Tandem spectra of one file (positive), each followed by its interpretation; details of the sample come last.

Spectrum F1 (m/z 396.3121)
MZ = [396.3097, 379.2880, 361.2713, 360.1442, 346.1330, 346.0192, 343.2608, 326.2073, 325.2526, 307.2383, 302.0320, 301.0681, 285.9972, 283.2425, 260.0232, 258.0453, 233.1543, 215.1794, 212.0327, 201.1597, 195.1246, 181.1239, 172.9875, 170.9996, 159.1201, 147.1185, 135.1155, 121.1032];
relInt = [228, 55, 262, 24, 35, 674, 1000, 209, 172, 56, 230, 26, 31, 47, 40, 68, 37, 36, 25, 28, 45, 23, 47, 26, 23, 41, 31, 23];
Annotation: Tentative composition C23H42NO4+. Likely class: Steroids and steroid derivatives. Observed at 32 s.
Peak formulas, by exact mass: 283.2425 = C21H31+ | 325.2526 = C23H33O+ (H9NO3 lost) | 343.2608 = C23H35O2+ (2 H2O + NH3 lost) | 361.2713 = C23H37O3+ (H2O + NH3 lost) | 396.3097 = precursor

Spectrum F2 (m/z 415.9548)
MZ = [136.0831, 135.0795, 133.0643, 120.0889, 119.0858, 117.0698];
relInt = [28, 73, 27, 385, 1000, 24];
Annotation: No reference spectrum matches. Formula candidates: C15H13BrCl2N3O2+ (score 0.14, explains 90%). Low-mass fragments fit 119.0858 C9H11+. Observed at 37 s.

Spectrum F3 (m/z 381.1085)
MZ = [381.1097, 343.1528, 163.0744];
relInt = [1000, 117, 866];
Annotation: [M+K]+ of C20H22O5; a weak lead is Di(propylene glycol) dibenzoate, CC(COCC(C)OC(=O)c1ccccc1)OC(=O)c1ccccc1 or something close to it. Another ion of the same compound would help confirm this. Observed at 58 s.
Peak formulas, by exact mass: 163.0744 = C10H11O2+ | 381.1097 = precursor

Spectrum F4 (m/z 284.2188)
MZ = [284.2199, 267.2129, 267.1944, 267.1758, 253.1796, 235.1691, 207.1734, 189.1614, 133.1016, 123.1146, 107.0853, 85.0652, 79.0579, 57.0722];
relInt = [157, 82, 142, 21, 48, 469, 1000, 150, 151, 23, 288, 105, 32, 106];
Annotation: [M+NH4]+ of C16H26O3; best candidate, uncertain: Juvabione, COC(=O)C1=CCC(C(C)CC(=O)CC(C)C)CC1. Likely class: Prenol lipids. Observed at 63 s.
Possible structures for C16H26O3 [M+NH4]+ (probability): Juvabione, COC(=O)C1=CCC(C(C)CC(=O)CC(C)C)CC1, p=51% | other, p=49%
Peak formulas, by exact mass: 85.0652 = C5H9O+ | 107.0853 = C8H11+ | 133.1016 = C10H13+ | 207.1734 = C14H23O+ (C2H7NO2 lost) | 235.1691 = C15H23O2+ (CH7NO lost) | 253.1796 = C15H25O3+ (CH5N lost) | 267.1944 = C16H27O3+ (NH3 lost) | 284.2199 = precursor

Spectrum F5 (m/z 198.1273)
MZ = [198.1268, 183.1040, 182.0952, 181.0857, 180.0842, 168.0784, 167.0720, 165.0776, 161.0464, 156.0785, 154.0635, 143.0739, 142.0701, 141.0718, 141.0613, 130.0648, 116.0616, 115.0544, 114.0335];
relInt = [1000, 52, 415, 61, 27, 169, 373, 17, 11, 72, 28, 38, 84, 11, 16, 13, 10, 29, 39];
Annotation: Ion C14H16N+, likely [M+H]+ of C14H15N; structure open. Observed at 68 s.

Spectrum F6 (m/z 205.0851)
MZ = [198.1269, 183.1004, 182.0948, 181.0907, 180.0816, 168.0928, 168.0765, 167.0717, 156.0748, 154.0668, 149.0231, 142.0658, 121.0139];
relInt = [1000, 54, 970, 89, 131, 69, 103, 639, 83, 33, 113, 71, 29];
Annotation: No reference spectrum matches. No confident formula. Losses from the precursor: C4H8 to 149.0231. Low-mass fragments fit 142.0658 C10H8N+. Observed at 68 s.

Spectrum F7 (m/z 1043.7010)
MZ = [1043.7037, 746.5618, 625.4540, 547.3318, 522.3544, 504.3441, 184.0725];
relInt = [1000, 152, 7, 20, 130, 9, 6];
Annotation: A weak lead: LPC 18:1, C26H52NO7P, [2M+H]+. Another ion of the same compound would help confirm this. Observed at 113 s.
Peak formulas, by exact mass: 184.0725 = C5H15NO4P+ | 746.5618 = C41H82NO6P2+ | 1043.7037 = precursor

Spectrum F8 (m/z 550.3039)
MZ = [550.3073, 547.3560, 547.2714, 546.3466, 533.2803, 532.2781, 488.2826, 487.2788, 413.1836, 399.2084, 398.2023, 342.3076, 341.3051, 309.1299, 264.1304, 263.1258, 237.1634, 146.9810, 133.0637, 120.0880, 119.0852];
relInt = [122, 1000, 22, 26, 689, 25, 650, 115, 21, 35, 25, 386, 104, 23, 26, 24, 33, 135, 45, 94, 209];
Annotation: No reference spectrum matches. No confident formula. Losses from the precursor: NH3 to 533.2803. Low-mass fragments fit 119.0852 C9H11+. Observed at 135 s.

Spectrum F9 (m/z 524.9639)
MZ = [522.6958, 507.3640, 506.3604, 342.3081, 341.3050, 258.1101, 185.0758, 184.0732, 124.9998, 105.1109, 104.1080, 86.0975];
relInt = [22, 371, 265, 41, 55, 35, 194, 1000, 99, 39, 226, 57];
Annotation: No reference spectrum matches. No confident formula. Low-mass fragments fit 104.1080 C5H14NO+, 86.0975 C5H12N+. Observed at 144 s.

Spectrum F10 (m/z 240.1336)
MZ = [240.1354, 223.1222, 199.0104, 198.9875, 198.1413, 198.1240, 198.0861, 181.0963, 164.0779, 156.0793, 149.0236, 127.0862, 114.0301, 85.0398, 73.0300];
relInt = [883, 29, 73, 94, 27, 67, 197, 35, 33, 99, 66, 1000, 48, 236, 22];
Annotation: Tentative composition C11H18N3O3+. Observed at 216 s.
Peak formulas, by exact mass: 85.0398 = C3H5N2O+ | 114.0301 = C3H4N3O2+ | 127.0862 = C6H11N2O+ | 198.0861 = C8H12N3O3+ (C3H6 lost) | 198.1240 = C9H16N3O2+ (C2H2O lost) | 240.1354 = precursor

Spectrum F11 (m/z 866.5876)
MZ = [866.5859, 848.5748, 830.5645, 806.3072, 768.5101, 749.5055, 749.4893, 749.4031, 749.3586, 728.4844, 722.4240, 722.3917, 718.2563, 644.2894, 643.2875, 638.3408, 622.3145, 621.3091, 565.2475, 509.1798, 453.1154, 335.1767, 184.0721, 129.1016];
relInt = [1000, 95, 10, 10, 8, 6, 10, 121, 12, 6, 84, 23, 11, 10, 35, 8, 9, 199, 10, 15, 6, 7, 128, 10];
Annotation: Tentative composition C48H85NO10P+. Observed at 286 s.

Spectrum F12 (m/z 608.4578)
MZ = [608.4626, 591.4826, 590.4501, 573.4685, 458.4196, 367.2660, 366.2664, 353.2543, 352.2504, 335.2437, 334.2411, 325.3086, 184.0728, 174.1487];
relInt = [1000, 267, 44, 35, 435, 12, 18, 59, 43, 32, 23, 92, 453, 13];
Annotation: A weak lead: LPC 24:0, C32H66NO7P, [M+H]+. Observed at 301 s.
Peak formulas, by exact mass: 184.0728 = C5H15NO4P+ | 325.3086 = C21H41O2+ | 458.4196 = C27H56NO4+ | 590.4501 = C32H65NO6P+ (H2O lost) | 608.4626 = precursor

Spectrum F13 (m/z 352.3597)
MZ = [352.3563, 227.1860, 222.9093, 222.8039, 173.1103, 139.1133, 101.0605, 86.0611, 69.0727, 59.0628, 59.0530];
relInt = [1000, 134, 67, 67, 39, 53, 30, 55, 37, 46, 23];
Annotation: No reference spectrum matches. No confident formula. Low-mass fragments fit 101.0605 C5H9O2+, 86.0611 C4H8NO+. Observed at 304 s.

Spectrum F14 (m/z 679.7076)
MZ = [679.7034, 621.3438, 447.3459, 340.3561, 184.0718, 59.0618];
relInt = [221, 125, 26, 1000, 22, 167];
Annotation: Possibly a dimer of the ion at 340.3561. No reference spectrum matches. Formula candidates: C44H91N2O2+ (score 0.28, explains 45%). Observed at 325 s.

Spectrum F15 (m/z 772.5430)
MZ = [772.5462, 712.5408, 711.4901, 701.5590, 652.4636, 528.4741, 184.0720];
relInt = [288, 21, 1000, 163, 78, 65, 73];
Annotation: Tentative composition C42H79NO9P+. A better scan would help confirm this. Observed at 327 s.
Peak formulas, by exact mass: 184.0720 = C5H15NO4P+ | 711.4901 = C40H72O8P+ (C2H7NO lost) | 772.5462 = precursor

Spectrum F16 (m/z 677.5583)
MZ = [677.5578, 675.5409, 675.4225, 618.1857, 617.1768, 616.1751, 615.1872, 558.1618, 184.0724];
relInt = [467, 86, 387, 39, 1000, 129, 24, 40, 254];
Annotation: Tentative composition C37H78N2O6P+. Much of the strong signal is not assigned to this ion. Observed at 330 s.

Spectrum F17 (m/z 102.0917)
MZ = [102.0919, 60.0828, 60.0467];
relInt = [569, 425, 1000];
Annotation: Tentative composition C5H12NO+. Observed at 331 s.

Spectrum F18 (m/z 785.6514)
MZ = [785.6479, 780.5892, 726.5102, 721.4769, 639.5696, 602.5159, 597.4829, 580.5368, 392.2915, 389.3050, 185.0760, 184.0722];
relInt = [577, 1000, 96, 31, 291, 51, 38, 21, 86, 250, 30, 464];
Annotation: The ion is C45H90N2O6P+. Observed at 462 s.
Peak formulas, by exact mass: 184.0722 = C5H15NO4P+ | 785.6479 = precursor

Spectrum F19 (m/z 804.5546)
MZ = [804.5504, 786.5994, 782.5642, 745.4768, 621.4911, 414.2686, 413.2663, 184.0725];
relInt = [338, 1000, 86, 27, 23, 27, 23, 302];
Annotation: Tentative composition C44H80NNaO8P+. Observed at 492 s.

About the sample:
Organism: Mus musculus
Study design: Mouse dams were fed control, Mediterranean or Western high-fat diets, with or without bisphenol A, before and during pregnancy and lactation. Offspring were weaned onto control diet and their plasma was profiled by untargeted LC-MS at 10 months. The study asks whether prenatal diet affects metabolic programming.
Material: plasma
Treatment: maternal Mediterranean diet plus BPA
Time: 10 months
Data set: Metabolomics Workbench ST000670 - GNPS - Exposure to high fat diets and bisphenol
